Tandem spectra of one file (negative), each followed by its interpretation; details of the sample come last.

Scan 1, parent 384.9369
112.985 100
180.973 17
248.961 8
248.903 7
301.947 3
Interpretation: Probably not a sample metabolite as such: salt cluster ion, C6O6F9Na2-. Confidence 0.96. tR 14.5 min. Collision energy 25.

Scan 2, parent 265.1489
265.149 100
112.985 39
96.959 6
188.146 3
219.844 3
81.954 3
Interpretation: Ion formula probably C12H25O4S-. tR 14.5 min. Collision energy 25.

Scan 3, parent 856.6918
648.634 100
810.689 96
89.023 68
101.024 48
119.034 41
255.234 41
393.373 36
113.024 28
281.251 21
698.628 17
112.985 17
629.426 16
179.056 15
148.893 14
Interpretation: The ion is C49H94NO10-. tR 14.6 min. Collision energy 25.

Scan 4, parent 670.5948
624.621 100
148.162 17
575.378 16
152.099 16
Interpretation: Ion formula probably C41H81ClNO3-. Another ion of the same compound would help confirm this. Much of the strong signal is not assigned to this ion. tR 14.6 min. Collision energy 25.

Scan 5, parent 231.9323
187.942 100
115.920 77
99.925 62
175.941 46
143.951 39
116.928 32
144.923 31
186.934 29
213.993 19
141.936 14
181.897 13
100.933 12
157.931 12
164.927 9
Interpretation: Likely inorganic or metal-containing ion. Confidence 0.80. tR 14.6 min. Collision energy 25.

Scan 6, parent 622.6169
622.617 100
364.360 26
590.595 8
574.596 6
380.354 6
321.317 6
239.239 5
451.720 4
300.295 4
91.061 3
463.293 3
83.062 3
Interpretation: Tentatively the lipid Cer 40:0;O2 (C40H81NO3, [M-H]-). Confidence 0.50. tR 14.6 min. Collision energy 25.
Annotated peaks: 622.617 precursor | 574.596 C39H76NO- | 380.354 C24H46NO2- | 364.360 C24H46NO- | 321.317 C22H41O- | 239.239 C16H31O-

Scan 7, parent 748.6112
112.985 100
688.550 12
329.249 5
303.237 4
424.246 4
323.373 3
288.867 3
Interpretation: The ion is C43H81F3NO5-. Another ion of the same compound would help confirm this. tR 14.6 min. Collision energy 25.

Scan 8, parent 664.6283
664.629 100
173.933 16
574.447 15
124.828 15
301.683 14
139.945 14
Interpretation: Likely inorganic or metal-containing ion. Confidence 0.65. tR 14.6 min. Collision energy 25.

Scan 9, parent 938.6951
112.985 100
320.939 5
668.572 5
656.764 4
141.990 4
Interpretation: The ion is C51H95F3NO10-. Another ion of the same compound would help confirm this. tR 14.6 min. Collision energy 25.

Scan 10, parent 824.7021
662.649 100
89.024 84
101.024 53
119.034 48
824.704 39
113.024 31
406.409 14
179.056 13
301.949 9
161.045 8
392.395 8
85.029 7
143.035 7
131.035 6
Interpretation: Likely formula C49H95NO8 ([M-H]-, ion C49H94NO8-). tR 14.6 min. Collision energy 25.

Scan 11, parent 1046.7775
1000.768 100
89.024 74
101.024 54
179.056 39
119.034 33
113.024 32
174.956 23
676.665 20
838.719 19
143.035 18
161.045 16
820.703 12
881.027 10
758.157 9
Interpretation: Ion formula probably C57H108NO15-. Another ion of the same compound would help confirm this. Confidence 0.86. tR 14.6 min. Collision energy 25.
Annotated peaks: 1000.768 C56H106NO13- | 838.719 C50H96NO8- | 676.665 C44H86NO3- | 179.056 C6H11O6- | 143.035 C6H7O4- | 113.024 C5H5O3- | 101.024 C4H5O3-

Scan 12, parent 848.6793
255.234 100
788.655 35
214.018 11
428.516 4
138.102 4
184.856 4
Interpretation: Tentatively the lipid PC O-38:0 (C46H94NO7P, [M+HCOO]-). Confidence 0.53. tR 14.6 min. Collision energy 25.
Annotated peaks: 788.655 C45H91NO7P- | 255.234 C16H31O2-

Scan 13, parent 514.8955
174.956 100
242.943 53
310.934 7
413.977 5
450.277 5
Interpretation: Likely inorganic or metal-containing ion. Confidence 0.80. tR 14.6 min. Collision energy 25.

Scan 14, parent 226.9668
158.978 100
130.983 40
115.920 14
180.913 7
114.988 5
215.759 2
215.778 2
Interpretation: Likely inorganic or metal-containing ion. Confidence 0.80. tR 14.6 min. Collision energy 25.

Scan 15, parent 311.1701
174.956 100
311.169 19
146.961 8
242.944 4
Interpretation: Ion formula probably C17H27O3S-. This spectrum alone may not be enough to confirm it. Much of the strong signal is not assigned to this ion. The spectrum may be mixed. tR 14.6 min. Collision energy 25.

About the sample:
Sample origin: Homo sapiens
Mass spectrometer: ABI Sciex 6600 TripleTOF
Study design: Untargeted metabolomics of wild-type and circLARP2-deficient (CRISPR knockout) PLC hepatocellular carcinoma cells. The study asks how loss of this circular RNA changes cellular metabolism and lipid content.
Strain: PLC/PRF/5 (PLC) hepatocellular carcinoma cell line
Genotype: wild type
Material: Cultured cells
Sample: chromatography: HILIC; ACQUITY UPLC BEH Amide (100 x 2.1mm,1.7um)
Study: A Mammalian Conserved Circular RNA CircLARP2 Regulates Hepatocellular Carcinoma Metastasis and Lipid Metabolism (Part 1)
